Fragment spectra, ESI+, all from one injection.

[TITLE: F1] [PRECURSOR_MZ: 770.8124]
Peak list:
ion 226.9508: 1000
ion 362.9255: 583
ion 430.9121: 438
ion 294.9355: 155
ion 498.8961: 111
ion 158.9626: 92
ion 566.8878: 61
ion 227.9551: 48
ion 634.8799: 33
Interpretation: Likely salt cluster ion: C9H11O22PNa10K+. (p = 0.65). It comes off at 13.2 min.

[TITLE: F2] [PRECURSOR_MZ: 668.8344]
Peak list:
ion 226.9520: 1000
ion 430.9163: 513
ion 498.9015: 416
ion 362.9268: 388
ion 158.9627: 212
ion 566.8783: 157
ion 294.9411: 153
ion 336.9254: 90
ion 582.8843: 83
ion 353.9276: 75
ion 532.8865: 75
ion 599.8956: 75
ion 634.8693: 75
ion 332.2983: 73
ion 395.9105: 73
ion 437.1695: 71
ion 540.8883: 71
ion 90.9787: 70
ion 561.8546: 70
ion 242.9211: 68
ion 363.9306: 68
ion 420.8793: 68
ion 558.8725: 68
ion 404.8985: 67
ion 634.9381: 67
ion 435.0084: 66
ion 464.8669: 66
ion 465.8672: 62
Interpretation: Reads as inorganic or metal-containing ion. (p = 0.65). It comes off at 13.1 min.

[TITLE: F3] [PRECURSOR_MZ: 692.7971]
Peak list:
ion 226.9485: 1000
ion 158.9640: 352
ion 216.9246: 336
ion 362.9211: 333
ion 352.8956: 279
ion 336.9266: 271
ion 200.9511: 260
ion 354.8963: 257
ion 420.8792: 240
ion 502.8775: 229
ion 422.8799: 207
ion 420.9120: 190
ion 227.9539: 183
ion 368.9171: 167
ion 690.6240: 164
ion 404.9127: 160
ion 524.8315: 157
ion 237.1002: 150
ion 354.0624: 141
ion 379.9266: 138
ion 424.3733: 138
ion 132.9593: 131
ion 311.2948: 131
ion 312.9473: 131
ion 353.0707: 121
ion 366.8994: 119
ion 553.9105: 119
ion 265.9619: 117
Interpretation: Reads as inorganic or metal-containing ion. (p = 0.65). It comes off at 13.1 min.

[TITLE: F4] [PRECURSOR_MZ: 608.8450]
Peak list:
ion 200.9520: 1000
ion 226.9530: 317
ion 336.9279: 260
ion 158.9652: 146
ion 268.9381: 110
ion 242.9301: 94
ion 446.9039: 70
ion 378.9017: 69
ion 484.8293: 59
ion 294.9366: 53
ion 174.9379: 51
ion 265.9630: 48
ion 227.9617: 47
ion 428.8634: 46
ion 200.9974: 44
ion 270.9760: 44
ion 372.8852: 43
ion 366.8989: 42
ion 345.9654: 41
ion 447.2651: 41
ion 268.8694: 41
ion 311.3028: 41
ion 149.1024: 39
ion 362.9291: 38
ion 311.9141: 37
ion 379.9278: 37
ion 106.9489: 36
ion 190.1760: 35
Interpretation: Reads as inorganic or metal-containing ion. (p = 0.65). It comes off at 13.2 min.

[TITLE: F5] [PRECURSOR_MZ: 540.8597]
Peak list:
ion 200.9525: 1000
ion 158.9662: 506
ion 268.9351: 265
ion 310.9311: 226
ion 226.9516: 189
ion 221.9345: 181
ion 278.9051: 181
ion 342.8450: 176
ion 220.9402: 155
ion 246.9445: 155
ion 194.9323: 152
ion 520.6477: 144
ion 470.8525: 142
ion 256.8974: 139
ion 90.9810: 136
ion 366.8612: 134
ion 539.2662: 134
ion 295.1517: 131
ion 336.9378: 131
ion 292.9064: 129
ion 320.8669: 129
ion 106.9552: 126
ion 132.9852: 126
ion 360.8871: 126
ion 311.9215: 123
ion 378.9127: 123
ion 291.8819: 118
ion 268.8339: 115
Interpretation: Reads as inorganic or metal-containing ion. (p = 0.65). It comes off at 13.3 min.
